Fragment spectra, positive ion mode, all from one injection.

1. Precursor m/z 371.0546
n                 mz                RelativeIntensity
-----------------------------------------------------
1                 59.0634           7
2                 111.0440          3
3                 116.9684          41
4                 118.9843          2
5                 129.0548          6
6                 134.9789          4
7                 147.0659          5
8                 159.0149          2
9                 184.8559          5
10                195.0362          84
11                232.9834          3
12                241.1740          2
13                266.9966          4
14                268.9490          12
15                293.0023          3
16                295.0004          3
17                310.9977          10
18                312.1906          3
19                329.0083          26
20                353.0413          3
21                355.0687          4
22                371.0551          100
Likely metal adduct ion. tR 4.3 min.

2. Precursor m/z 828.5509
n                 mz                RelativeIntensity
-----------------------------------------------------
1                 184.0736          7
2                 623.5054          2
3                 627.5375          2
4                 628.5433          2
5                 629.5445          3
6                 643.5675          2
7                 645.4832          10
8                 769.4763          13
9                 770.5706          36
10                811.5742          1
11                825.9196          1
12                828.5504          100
The ion is C46H80NNaO8P+. tR 6.1 min.

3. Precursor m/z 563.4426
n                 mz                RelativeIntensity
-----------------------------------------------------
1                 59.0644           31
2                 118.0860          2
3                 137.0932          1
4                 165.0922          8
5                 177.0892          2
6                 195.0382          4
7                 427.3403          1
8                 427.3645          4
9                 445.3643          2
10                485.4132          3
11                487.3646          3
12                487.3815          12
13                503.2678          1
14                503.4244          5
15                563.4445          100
Mass differences fit C2H4O2 to 503.4244. Low-mass fragments fit 165.0922 C10H13O2+, 118.0860 C5H12NO2+. tR 5.2 min.

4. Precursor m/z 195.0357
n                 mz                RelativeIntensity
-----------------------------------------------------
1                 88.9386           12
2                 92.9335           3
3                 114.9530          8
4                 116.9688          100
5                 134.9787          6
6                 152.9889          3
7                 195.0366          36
Likely inorganic or metal-containing ion. tR 1.5 min.

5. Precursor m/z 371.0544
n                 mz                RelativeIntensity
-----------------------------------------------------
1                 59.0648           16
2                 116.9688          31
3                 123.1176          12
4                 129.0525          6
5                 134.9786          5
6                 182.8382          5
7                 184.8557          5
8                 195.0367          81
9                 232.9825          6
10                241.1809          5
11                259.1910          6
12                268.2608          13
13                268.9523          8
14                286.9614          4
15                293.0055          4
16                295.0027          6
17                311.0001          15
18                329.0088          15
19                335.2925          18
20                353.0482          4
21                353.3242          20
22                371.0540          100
Mass differences fit C3H6 to 329.0088. Low-mass fragments fit 123.1176 C9H15+. tR 1.1 min.

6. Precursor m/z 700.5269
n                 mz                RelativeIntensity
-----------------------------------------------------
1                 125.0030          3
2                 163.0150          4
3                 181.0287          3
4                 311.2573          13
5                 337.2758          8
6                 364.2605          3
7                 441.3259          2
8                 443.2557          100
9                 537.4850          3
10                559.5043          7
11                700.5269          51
The ion is C39H75NO7P+. Class: Glycerophospholipids. A better scan would help confirm this. tR 6.5 min.
Peak assignments: m/z 311.2573 C19H35O3+; m/z 337.2758 C21H37O3+; m/z 443.2557 C23H40O6P+; m/z 700.5269 C39H75NO7P+ (precursor)

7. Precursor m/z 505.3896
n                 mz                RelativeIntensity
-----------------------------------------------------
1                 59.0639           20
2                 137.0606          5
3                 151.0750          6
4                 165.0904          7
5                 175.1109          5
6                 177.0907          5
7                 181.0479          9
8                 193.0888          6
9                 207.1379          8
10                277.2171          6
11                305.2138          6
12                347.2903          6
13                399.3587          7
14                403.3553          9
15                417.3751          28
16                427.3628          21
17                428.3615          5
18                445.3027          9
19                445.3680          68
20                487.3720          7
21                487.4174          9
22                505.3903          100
Best ion formula, uncertain: C31H53O5+. A better scan would help confirm this. tR 4.7 min.
Peak assignments: m/z 137.0606 C8H9O2+; m/z 151.0750 C9H11O2+; m/z 165.0904 C10H13O2+; m/z 175.1109 C12H15O+; m/z 177.0907 C11H13O2+; m/z 207.1379 C13H19O2+; m/z 277.2171 C18H29O2+; m/z 403.3553 C27H47O2+ (loss of C4H6O3); m/z 417.3751 C28H49O2+ (loss of C3H4O3); m/z 445.3680 C29H49O3+ (loss of C2H4O2); m/z 505.3903 C31H53O5+ (precursor)

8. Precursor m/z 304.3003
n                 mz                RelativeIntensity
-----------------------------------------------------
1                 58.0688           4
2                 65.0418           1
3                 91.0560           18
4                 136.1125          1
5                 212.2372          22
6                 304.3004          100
The ion is C21H38N+. A better scan would help confirm this. tR 0.8 min.

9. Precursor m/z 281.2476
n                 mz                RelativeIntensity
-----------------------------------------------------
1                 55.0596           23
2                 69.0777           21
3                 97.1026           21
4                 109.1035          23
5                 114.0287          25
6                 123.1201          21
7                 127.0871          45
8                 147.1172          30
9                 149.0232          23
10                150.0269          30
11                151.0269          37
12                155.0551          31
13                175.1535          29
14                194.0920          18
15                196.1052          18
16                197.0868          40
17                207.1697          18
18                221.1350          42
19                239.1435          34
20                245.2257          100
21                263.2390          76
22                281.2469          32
The ion is C18H33O2+. Some main peaks are unassigned, so the spectrum may be mixed. tR 1.4 min.

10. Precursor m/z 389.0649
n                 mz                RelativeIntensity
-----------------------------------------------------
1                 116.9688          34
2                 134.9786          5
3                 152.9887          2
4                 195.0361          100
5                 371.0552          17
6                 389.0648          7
The ion at 195.0361 would be the monomer if this is a proton-bound dimer. Mass differences fit H2O to 371.0552. tR 4.3 min.

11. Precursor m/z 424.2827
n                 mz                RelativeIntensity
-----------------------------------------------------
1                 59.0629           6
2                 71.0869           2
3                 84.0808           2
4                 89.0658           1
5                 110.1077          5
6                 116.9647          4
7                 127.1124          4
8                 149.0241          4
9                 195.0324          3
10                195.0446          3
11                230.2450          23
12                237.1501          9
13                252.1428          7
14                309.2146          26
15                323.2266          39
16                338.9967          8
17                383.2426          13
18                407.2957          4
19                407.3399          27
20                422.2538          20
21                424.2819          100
Low-mass fragments fit 127.1124 C8H15O+, 84.0808 C5H10N+. tR 3.0 min.

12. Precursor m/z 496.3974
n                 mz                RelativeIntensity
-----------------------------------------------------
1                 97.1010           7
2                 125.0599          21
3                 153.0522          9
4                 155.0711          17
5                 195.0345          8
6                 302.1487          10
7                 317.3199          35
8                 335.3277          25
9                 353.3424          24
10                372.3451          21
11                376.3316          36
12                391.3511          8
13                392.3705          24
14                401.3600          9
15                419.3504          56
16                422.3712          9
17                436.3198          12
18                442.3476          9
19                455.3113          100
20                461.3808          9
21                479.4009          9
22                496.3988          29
Low-mass fragments fit 155.0711 C8H11O3+, 97.1010 C7H13+. tR 4.7 min.

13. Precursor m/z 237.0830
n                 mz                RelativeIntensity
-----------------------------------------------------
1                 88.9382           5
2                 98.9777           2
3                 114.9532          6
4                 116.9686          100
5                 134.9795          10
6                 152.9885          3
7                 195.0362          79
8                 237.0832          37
Reads as calcium adduct ion (CaC8H21O3S+). tR 1.3 min.

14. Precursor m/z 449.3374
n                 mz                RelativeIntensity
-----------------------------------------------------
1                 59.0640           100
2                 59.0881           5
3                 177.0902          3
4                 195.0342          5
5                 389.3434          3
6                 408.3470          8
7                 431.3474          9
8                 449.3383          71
Best ion formula, uncertain: C29H46NaO2+. This ion alone may not settle the call. Some main peaks are unassigned, so the spectrum may be mixed. tR 3.7 min.

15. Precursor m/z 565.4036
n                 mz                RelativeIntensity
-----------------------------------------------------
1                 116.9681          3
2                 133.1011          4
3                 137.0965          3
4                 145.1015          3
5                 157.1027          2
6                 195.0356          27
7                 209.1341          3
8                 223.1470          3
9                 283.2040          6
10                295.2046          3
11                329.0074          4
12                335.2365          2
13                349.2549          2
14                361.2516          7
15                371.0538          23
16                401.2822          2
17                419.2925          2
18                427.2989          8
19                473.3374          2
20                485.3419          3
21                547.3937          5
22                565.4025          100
Best ion formula, uncertain: C40H53O2+. tR 4.1 min.

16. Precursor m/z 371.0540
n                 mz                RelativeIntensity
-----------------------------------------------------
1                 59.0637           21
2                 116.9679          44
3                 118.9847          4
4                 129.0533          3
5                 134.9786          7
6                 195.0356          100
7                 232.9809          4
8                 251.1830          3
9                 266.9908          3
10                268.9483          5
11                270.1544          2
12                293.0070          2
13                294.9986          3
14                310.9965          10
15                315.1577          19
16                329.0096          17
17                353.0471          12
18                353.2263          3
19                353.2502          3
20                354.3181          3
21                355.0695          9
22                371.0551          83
Likely metal adduct ion. tR 1.4 min.

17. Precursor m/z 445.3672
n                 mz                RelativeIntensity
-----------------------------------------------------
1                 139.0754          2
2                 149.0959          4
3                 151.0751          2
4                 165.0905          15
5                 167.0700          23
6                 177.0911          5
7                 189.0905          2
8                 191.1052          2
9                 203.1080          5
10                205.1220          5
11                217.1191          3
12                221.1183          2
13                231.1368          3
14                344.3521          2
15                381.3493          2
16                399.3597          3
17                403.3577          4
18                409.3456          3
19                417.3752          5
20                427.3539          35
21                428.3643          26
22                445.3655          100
The ion is C29H49O3+. tR 4.4 min.
Peak assignments: m/z 139.0754 C8H11O2+; m/z 149.0959 C10H13O+; m/z 151.0751 C9H11O2+; m/z 165.0905 C10H13O2+; m/z 167.0700 C9H11O3+; m/z 177.0911 C11H13O2+; m/z 189.0905 C12H13O2+; m/z 203.1080 C13H15O2+; m/z 205.1220 C13H17O2+; m/z 221.1183 C13H17O3+; m/z 231.1368 C15H19O2+; m/z 403.3577 C27H47O2+ (loss of C2H2O); m/z 409.3456 C29H45O+ (loss of 2 H2O); m/z 417.3752 C28H49O2+ (loss of CO); m/z 428.3643 C29H48O2+•; m/z 445.3655 C29H49O3+ (precursor)

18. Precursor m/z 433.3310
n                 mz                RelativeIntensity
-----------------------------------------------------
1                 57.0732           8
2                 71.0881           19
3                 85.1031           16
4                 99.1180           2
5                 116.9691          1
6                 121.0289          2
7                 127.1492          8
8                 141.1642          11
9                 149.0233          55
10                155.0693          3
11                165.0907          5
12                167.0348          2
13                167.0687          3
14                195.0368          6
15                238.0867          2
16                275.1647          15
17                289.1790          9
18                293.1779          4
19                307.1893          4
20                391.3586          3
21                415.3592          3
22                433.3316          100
Likely formula C27H44O4 ([M+H]+, ion C27H45O4+). Class: Benzene and substituted derivatives. tR 4.8 min.
Peak assignments: m/z 99.1180 C7H15+; m/z 127.1492 C9H19+; m/z 141.1642 C10H21+; m/z 149.0233 C8H5O3+; m/z 165.0907 C10H13O2+; m/z 275.1647 C17H23O3+ (loss of C10H22O); m/z 289.1790 C18H25O3+ (loss of C9H20O); m/z 307.1893 C18H27O4+ (loss of C9H18); m/z 433.3316 C27H45O4+ (precursor)
Candidates for C27H44O4 [M+H]+, with the chance of each: 30% 2-O-decyl 1-O-nonyl benzene-1,2-dicarboxylate, CCCCCCCCCCOC(=O)c1ccccc1C(=O)OCCCCCCCCC; 3% CC(C)CCCCCCCOC(=O)c1ccccc1C(=O)OCCCCCCC(C)C; 3% CC(CCCOC(=O)c1ccccc1C(=O)OCCC(C)CC(C)(C)C)CC(C)(C)C (in silico); 64% none of these

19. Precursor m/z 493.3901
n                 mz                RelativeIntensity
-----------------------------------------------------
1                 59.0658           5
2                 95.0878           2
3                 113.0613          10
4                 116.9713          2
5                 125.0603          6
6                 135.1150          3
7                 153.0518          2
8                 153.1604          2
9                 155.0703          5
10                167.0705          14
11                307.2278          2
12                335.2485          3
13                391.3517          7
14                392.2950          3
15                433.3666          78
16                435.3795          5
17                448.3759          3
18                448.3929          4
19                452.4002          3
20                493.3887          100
Low-mass fragments fit 125.0603 C7H9O2+. Ranked ion formulas (unconfirmed): C30H53O5+ (score 0.12, explains 51%). tR 4.7 min.

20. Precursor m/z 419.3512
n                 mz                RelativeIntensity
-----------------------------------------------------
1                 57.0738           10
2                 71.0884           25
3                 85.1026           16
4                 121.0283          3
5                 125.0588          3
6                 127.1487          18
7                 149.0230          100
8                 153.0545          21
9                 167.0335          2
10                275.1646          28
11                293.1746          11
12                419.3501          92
Best ion formula, uncertain: C27H47O3+. This spectrum alone may not be enough to confirm it. tR 4.9 min.

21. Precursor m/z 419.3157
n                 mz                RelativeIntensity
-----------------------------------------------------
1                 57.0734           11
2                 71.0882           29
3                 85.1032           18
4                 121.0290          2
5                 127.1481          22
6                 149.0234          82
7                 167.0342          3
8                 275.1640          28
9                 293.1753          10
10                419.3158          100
Likely Diisononyl phthalate, CC(C)CCCCCCOC(=O)c1ccccc1C(=O)OCCCCCCC(C)C or a close isomer (C26H42O4, [M+H]+). Class: Benzene and substituted derivatives. tR 4.5 min.
Peak assignments: m/z 127.1481 C9H19+; m/z 149.0234 C8H5O3+; m/z 167.0342 C8H7O4+; m/z 275.1640 C17H23O3+ (loss of C9H20O); m/z 293.1753 C17H25O4+ (loss of C9H18); m/z 419.3158 C26H43O4+ (precursor)
Candidates for C26H42O4 [M+H]+, with the chance of each: 42% Diisononyl phthalate, CC(C)CCCCCCOC(=O)c1ccccc1C(=O)OCCCCCCC(C)C; 8% Bis(3,5,5-trimethylhexyl) phthalate, CC(CCOC(=O)c1ccccc1C(=O)OCCC(C)CC(C)(C)C)CC(C)(C)C; 50% none of these

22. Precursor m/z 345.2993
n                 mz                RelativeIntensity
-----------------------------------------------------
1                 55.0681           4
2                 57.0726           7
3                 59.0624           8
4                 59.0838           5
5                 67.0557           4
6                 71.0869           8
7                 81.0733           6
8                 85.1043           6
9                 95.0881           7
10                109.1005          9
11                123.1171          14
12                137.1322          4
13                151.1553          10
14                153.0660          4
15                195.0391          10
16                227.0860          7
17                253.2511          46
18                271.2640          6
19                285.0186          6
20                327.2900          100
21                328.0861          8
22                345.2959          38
Likely the lipid MG 17:0 (C20H40O4, [M+H]+). A better scan would help confirm this. tR 3.0 min.
Peak assignments: m/z 109.1005 C8H13+; m/z 123.1171 C9H15+; m/z 271.2640 C17H35O2+ (loss of C3H6O2); m/z 327.2900 C20H39O3+ (loss of H2O)

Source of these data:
Source: Homo sapiens
Method: QTOF positive mode
Material: white subcutaneous adipose tissue
Title: Metabolomics Workbench ST000662 - GNPS - Lipidomics of hormone-sensitive lipase variants
